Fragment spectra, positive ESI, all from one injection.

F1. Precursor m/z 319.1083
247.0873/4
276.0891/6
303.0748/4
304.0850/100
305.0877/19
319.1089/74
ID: Tentative composition C19H15N2O3+. Confidence 0.73. RT 3.0 min.
Assigned peaks: m/z 247.0873 C16H11N2O+ loss of C3H4O2; m/z 304.0850 C18H12N2O3+•; m/z 319.1089 C19H15N2O3+ (precursor)

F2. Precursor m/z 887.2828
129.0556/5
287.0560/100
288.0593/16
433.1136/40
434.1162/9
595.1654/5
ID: [M+H]+ of C39H50O23; a weak lead is Astrasikokioside I, CC1OC(OCC2OC(Oc3c(-c4ccc(O)cc4)oc4cc(OC5OC(C)C(O)C(O)C5O)cc(O)c4c3=O)C(OC3OC(C)C(O)C(O)C3O)C(O)C2O)C(O)C(O)C1O or something close to it. Confidence 0.53. RT 3.0 min.
Assigned peaks: m/z 129.0556 C6H9O3+; m/z 287.0560 C15H11O6+; m/z 433.1136 C21H21O10+
Possible structures for C39H50O23 [M+H]+ (probability): Astrasikokioside I, CC1OC(OCC2OC(Oc3c(-c4ccc(O)cc4)oc4cc(OC5OC(C)C(O)C(O)C5O)cc(O)c4c3=O)C(OC3OC(C)C(O)C(O)C3O)C(O)C2O)C(O)C(O)C1O (18%); Kaempferol 3-isorhamninoside-7-rhamnoside, CC1OC(Oc2cc(O)c3c(=O)c(OC4OC(COC5OC(C)C(OC6OC(C)C(O)C(O)C6O)C(O)C5O)C(O)C(O)C4O)c(-c4ccc(O)cc4)oc3c2)C(O)C(O)C1O (7%); CC1OC(Oc2cc(O)c3c(=O)c(OC4OC(COC5OC(C)C(O)C(O)C5OC5OC(C)C(O)C(O)C5O)C(O)C(O)C4O)c(-c4ccc(O)cc4)oc3c2)C(O)C(O)C1O (5%); something else (70%)

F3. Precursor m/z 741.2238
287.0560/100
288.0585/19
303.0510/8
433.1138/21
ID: [M+H]+ of C33H40O19; a weak lead is CC1OC(Oc2c(-c3ccc(O)cc3)oc3cc(OC4OC(CO)C(O)C(O)C4OC4OC(C)C(O)C(O)C4O)cc(O)c3c2=O)C(O)C(O)C1O or something close to it. Likely class: Flavonoids. Confidence 0.53. RT 3.0 min.
Assigned peaks: m/z 287.0560 C15H11O6+; m/z 303.0510 C15H11O7+; m/z 433.1138 C21H21O10+
Possible structures for C33H40O19 [M+H]+ (probability): CC1OC(Oc2cc(O)c3c(=O)c(OC4OC(C)C(O)C(O)C4OC4OC(CO)C(O)C(O)C4O)c(-c4ccc(O)cc4)oc3c2)C(O)C(O)C1O (13%); CC1OC(Oc2cc(O)c3c(=O)c(OC4OC(C)C(OC5OC(CO)C(O)C(O)C5O)C(O)C4O)c(-c4ccc(O)cc4)oc3c2)C(O)C(O)C1O (13%); Kaempferol-3-Glucoside-2''-Rhamnoside-7-Rhamnoside, CC1OC(Oc2cc(O)c3c(=O)c(OC4OC(CO)C(O)C(O)C4OC4OC(C)C(O)C(O)C4O)c(-c4ccc(O)cc4)oc3c2)C(O)C(O)C1O (8%); CC1OC(Oc2c(-c3ccc(O)cc3)oc3cc(OC4OC(CO)C(O)C(O)C4OC4OC(C)C(O)C(O)C4O)cc(O)c3c2=O)C(O)C(O)C1O (8%); something else (58%)

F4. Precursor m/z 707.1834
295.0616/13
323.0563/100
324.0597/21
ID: Tentative composition C32H35O18+. Confidence 0.80. RT 3.1 min.
Assigned peaks: m/z 295.0616 C17H11O5+; m/z 323.0563 C18H11O6+

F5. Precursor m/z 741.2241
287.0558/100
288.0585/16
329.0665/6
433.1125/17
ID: [M+H]+ of C33H40O19; a weak lead is CC1OC(Oc2c(-c3ccc(O)cc3)oc3cc(OC4OC(CO)C(O)C(O)C4OC4OC(C)C(O)C(O)C4O)cc(O)c3c2=O)C(O)C(O)C1O or something close to it. Confidence 0.53. RT 3.1 min.
Assigned peaks: m/z 287.0558 C15H11O6+; m/z 329.0665 C17H13O7+
Possible structures for C33H40O19 [M+H]+ (probability): CC1OC(Oc2cc(O)c3c(=O)c(OC4OC(C)C(O)C(O)C4OC4OC(CO)C(O)C(O)C4O)c(-c4ccc(O)cc4)oc3c2)C(O)C(O)C1O (13%); CC1OC(Oc2cc(O)c3c(=O)c(OC4OC(C)C(OC5OC(CO)C(O)C(O)C5O)C(O)C4O)c(-c4ccc(O)cc4)oc3c2)C(O)C(O)C1O (13%); Kaempferol-3-Glucoside-2''-Rhamnoside-7-Rhamnoside, CC1OC(Oc2cc(O)c3c(=O)c(OC4OC(CO)C(O)C(O)C4OC4OC(C)C(O)C(O)C4O)c(-c4ccc(O)cc4)oc3c2)C(O)C(O)C1O (8%); CC1OC(Oc2c(-c3ccc(O)cc3)oc3cc(OC4OC(CO)C(O)C(O)C4OC4OC(C)C(O)C(O)C4O)cc(O)c3c2=O)C(O)C(O)C1O (8%); something else (58%)

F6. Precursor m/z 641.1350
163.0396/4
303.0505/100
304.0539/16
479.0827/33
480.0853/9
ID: [M+H]+ of C27H28O18; a weak lead is Quercetin 3-glucuronide-7-glucoside, O=C(O)C1OC(Oc2c(-c3ccc(O)c(O)c3)oc3cc(OC4OC(CO)C(O)C(O)C4O)cc(O)c3c2=O)C(O)C(O)C1O or something close to it. Confidence 0.53. RT 3.1 min.
Assigned peaks: m/z 163.0396 C9H7O3+; m/z 303.0505 C15H11O7+; m/z 479.0827 C21H19O13+

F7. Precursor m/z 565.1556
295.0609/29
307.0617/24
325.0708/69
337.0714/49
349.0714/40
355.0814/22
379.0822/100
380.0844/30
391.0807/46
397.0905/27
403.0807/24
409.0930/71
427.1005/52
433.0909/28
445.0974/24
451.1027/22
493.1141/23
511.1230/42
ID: The ion is C26H29O14+. RT 3.2 min.

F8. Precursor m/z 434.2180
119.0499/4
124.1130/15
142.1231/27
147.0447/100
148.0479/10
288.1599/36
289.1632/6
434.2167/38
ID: [M+H]+ of C23H31NO7; a weak lead is CC1OC(Oc2ccc(C=CC(=O)OCC3CCN4CCCC34)cc2)C(O)C(O)C1O or something close to it. Confidence 0.55. RT 3.2 min.
Assigned peaks: m/z 119.0499 C8H7O+; m/z 124.1130 C8H14N+; m/z 142.1231 C8H16NO+; m/z 147.0447 C9H7O2+; m/z 288.1599 C17H22NO3+; m/z 434.2167 C23H32NO7+ (precursor)
Possible structures for C23H31NO7 [M+H]+ (probability): CC1OC(Oc2ccc(C=CC(=O)OCC3CCN4CCCC34)cc2)C(O)C(O)C1O (55%); something else (45%)

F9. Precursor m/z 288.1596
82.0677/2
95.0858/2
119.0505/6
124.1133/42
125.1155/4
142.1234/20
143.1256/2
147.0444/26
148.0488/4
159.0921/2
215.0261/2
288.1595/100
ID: Tentatively Thesinine, O=C(C=Cc1ccc(O)cc1)OCC1CCN2CCCC12 (C17H21NO3, [M+H]+). Confidence 0.60. RT 3.2 min.
Assigned peaks: m/z 95.0858 C7H11+; m/z 119.0505 C8H7O+; m/z 124.1133 C8H14N+; m/z 142.1234 C8H16NO+; m/z 147.0444 C9H7O2+; m/z 288.1595 C17H22NO3+ (precursor)
Possible structures for C17H21NO3 [M+H]+ (probability): Thesinine, O=C(C=Cc1ccc(O)cc1)OCC1CCN2CCCC12 (60%); something else (40%)

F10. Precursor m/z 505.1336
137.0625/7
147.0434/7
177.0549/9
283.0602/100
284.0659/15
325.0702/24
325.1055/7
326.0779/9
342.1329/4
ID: C24H25O12+; most likely C24H24O12 as [M+H]+. No structure assigned. This scan alone may not settle the call. Confidence 0.77. RT 3.3 min.
Assigned peaks: m/z 177.0549 C10H9O3+; m/z 283.0602 C16H11O5+
Possible structures for C24H24O12 [M+H]+ (probability): O=C(O)CCc1cc(Oc2ccc3ccc(=O)oc3c2)c(OC2OC(CO)C(O)C(O)C2O)cc1O (11%); something else (89%)

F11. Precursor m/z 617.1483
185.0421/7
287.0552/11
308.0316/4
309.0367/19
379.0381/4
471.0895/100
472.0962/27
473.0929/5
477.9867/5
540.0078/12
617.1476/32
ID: C27H30NaO15+; most likely C27H30O15 as [M+Na]+. No structure assigned. RT 3.3 min.

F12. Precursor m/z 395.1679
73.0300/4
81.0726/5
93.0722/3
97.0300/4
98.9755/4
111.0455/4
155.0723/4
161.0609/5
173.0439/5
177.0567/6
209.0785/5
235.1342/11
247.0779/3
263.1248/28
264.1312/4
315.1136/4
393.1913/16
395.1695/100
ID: Tentative composition C18H28NaO8+. This scan alone may not settle the call. RT 3.5 min.

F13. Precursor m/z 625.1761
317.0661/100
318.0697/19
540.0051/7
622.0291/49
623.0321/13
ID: The ion is C28H33O16+. This scan alone may not settle the call. Confidence 0.95. RT 3.6 min.
Assigned peaks: m/z 317.0661 C16H13O7+

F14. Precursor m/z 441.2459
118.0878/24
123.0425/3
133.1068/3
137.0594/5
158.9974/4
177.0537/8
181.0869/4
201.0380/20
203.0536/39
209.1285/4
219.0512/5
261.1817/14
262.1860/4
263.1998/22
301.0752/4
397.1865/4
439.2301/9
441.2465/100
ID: Tentative composition C21H38NaO8+. Confidence 0.78. RT 3.8 min.
Assigned peaks: m/z 123.0425 C5H8NaO2+; m/z 177.0537 C8H10NaO3+; m/z 181.0869 C10H13O3+; m/z 201.0380 C6H10NaO6+; m/z 203.0536 C6H12NaO6+; m/z 219.0512 C8H11O7+; m/z 263.1998 C15H28NaO2+; m/z 397.1865 C18H30NaO8+ loss of C3H8; m/z 441.2465 C21H38NaO8+ (precursor)

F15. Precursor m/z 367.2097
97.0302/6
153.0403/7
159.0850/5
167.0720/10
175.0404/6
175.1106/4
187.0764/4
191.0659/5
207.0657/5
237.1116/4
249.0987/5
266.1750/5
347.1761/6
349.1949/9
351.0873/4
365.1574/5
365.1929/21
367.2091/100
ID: Tentative composition C18H32NaO6+. This scan alone may not settle the call. RT 3.9 min.

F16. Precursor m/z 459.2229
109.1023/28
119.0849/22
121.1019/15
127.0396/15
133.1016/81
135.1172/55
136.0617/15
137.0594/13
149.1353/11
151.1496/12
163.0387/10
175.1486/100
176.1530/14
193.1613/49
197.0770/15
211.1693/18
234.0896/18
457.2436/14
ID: C22H35O10+; most likely C22H34O10 as [M+H]+. No structure assigned. This scan alone may not settle the call. Confidence 0.72. RT 3.9 min.
Assigned peaks: m/z 109.1023 C8H13+; m/z 121.1019 C9H13+; m/z 127.0396 C6H7O3+; m/z 133.1016 C10H13+; m/z 135.1172 C10H15+; m/z 151.1496 C11H19+; m/z 175.1486 C13H19+; m/z 211.1693 C13H23O2+; m/z 234.0896 C13H14O4+•
Possible structures for C22H34O10 [M+H]+ (probability): CC1=CC(=O)CC(C)(C)C1CCC(C)OC1OC(COC(=O)CC(=O)O)C(O)C(O)C1O (19%); something else (81%)

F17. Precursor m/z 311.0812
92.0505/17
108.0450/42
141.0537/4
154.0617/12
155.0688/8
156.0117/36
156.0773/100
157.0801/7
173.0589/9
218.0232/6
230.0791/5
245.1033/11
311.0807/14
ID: [M+H]+ of C12H14N4O4S, probably Sulfadimethoxine, COc1cc(NS(=O)(=O)c2ccc(N)cc2)nc(OC)n1. Likely class: Benzene and substituted derivatives. Confidence 0.79. RT 3.9 min.
Assigned peaks: m/z 92.0505 C6H6N+; m/z 108.0450 C6H6NO+; m/z 154.0617 C6H8N3O2+; m/z 156.0117 C6H6NO2S+; m/z 156.0773 C6H10N3O2+; m/z 218.0232 C6H8N3O4S+ loss of C6H7N; m/z 311.0807 C12H15N4O4S+ (precursor)
Possible structures for C12H14N4O4S [M+H]+ (probability): Sulfadimethoxine, COc1cc(NS(=O)(=O)c2ccc(N)cc2)nc(OC)n1 (79%); sulphamoprine, COc1cc(OC)nc(NS(=O)(=O)c2ccc(N)cc2)n1 (9%); Sulfadoxine, COc1ncnc(NS(=O)(=O)c2ccc(N)cc2)c1OC (5%); something else (7%)

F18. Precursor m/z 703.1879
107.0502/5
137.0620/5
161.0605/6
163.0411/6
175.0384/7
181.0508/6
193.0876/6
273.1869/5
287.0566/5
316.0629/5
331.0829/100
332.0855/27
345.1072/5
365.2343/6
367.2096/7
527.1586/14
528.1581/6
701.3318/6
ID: Tentative composition C33H35O17+. Confidence 0.79. RT 4.0 min.
Assigned peaks: m/z 107.0502 C7H7O+; m/z 161.0605 C10H9O2+; m/z 181.0508 C9H9O4+; m/z 193.0876 C11H13O3+; m/z 273.1869 C18H25O2+; m/z 287.0566 C15H11O6+; m/z 331.0829 C17H15O7+; m/z 367.2096 C27H27O+; m/z 527.1586 C27H27O11+

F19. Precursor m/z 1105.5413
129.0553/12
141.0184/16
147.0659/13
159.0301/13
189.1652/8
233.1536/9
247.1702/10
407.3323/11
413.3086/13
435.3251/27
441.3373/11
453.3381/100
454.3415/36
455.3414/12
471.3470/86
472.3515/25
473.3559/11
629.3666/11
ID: [M+H]+ of C53H84O24; a weak lead is CC1OC(OC2C(OC3C(OC4CCC5(C)C(CCC6(C)C5CC=C5C7CC(C)(C(=O)OC8OC(CO)C(O)C(O)C8O)CC(O)C7(C)CCC56C)C4(C)CO)OC(C(=O)O)C(O)C3O)OCC(O)C2O)C(O)C(O)C1O or something close to it. Confidence 0.52. RT 4.1 min.
Assigned peaks: m/z 129.0553 C6H9O3+; m/z 141.0184 C6H5O4+; m/z 147.0659 C6H11O4+; m/z 159.0301 C6H7O5+; m/z 189.1652 C14H21+; m/z 247.1702 C16H23O2+; m/z 407.3323 C29H43O+; m/z 413.3086 C27H41O3+; m/z 441.3373 C29H45O3+; m/z 453.3381 C30H45O3+; m/z 471.3470 C30H47O4+

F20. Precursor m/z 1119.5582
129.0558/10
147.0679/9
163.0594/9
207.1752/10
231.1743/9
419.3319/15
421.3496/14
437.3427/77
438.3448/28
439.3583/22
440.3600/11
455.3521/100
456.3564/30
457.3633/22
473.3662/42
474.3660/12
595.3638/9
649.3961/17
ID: C54H87O24+; most likely C54H86O24 as [M+H]+. No structure assigned. Confidence 0.92. RT 4.1 min.
Assigned peaks: m/z 129.0558 C6H9O3+; m/z 207.1752 C14H23O+; m/z 419.3319 C30H43O+; m/z 421.3496 C30H45O+; m/z 437.3427 C30H45O2+; m/z 439.3583 C30H47O2+; m/z 455.3521 C30H47O3+; m/z 473.3662 C30H49O4+; m/z 649.3961 C36H57O10+
Possible structures for C54H86O24 [M+H]+ (probability): CC1OC(OC2C(OC3C(OC4CCC5(C)C(CCC6(C)C5CC=C5C7CC(C)(COC8OC(CO)C(O)C(O)C8O)CC(=O)C7(C)CCC56C)C4(C)CO)OC(C(=O)O)C(O)C3O)OC(CO)C(O)C2O)C(O)C(O)C1O (18%); something else (82%)

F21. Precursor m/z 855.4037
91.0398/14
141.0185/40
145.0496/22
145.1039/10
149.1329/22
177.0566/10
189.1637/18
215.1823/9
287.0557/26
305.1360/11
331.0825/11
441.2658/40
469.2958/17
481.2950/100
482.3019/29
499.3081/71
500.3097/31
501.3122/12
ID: Tentative composition C42H63O18+. Confidence 0.53. RT 4.2 min.
Assigned peaks: m/z 91.0398 C3H7O3+; m/z 141.0185 C6H5O4+; m/z 145.0496 C6H9O4+; m/z 149.1329 C11H17+; m/z 287.0557 C15H11O6+; m/z 331.0825 C17H15O7+; m/z 441.2658 C27H37O5+; m/z 469.2958 C29H41O5+; m/z 481.2950 C30H41O5+; m/z 499.3081 C30H43O6+

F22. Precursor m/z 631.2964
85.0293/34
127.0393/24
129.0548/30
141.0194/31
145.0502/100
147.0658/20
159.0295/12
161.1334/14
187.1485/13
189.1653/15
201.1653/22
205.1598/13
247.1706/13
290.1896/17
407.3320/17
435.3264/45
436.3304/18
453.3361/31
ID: Small ions: 161.1334 C12H17+, 141.0194 C6H5O4+, 85.0293 C4H5O2+. No confident formula. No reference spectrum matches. RT 4.3 min.

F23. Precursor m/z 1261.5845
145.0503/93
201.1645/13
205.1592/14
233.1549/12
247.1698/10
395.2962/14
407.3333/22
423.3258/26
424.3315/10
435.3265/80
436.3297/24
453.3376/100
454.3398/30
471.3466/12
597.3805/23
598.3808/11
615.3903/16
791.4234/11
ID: [M+H-2H2O]+ of C60H96O30; a weak lead is Ladyginoside D, CC1(C)CCC2(C(=O)OC3OC(COC4OC(CO)C(OC5OC(CO)C(O)C(O)C5O)C(O)C4O)C(O)C(O)C3O)CCC3(C)C(=CCC4C5(C)CCC(OC6OC(C(=O)O)C(OC7OC(CO)C(O)C(O)C7O)C(O)C6O)C(C)(CO)C5CCC43C)C2C1 or something close to it. Confidence 0.51. RT 4.3 min.
Assigned peaks: m/z 145.0503 C6H9O4+; m/z 201.1645 C15H21+; m/z 205.1592 C14H21O+; m/z 233.1549 C15H21O2+; m/z 247.1698 C16H23O2+; m/z 395.2962 C27H39O2+; m/z 407.3333 C29H43O+; m/z 423.3258 C29H43O2+; m/z 435.3265 C30H43O2+; m/z 453.3376 C30H45O3+; m/z 791.4234 C42H63O14+

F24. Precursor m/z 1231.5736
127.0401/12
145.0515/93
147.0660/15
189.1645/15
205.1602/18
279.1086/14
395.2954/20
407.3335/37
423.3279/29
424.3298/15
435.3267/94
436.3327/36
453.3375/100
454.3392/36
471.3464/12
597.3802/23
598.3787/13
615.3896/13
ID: Small ions: 127.0401 C6H7O3+. No confident formula. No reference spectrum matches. RT 4.3 min.

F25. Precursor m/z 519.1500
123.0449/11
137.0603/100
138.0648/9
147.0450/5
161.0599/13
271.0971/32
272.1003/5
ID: [M+H]+ of C25H26O12; a weak lead is 6'-Malonyl-3-Glu Medicarpin (NMR), COc1ccc2c(c1)OC1c3ccc(OC4OC(COC(=O)CC(=O)O)C(O)C(O)C4O)cc3OCC21 or something close to it. Likely class: Isoflavonoids. Confidence 0.59. RT 4.4 min.
Assigned peaks: m/z 123.0449 C7H7O2+; m/z 137.0603 C8H9O2+; m/z 147.0450 C9H7O2+; m/z 161.0599 C10H9O2+; m/z 271.0971 C16H15O4+
Possible structures for C25H26O12 [M+H]+ (probability): 6'-Malonyl-3-Glu Medicarpin (NMR), COc1ccc2c(c1)OC1c3ccc(OC4OC(COC(=O)CC(=O)O)C(O)C(O)C4O)cc3OCC21 (59%); COc1ccc2c(c1)OCC1c3ccc(OC4OC(COC(=O)CC(=O)O)C(O)C(O)C4O)cc3OC21 (in silico) (6%); something else (35%)

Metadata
Source: Ceratotherium simum simum
Mass spectrometer: maXis
Study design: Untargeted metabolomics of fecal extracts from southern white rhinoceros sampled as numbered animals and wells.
This injection: extract: methanol; material: feces; method: C18 RP-UHPLC, positive mode, Bruker maXis Impact
Title: SD Zoo - TheWilds - Maxis
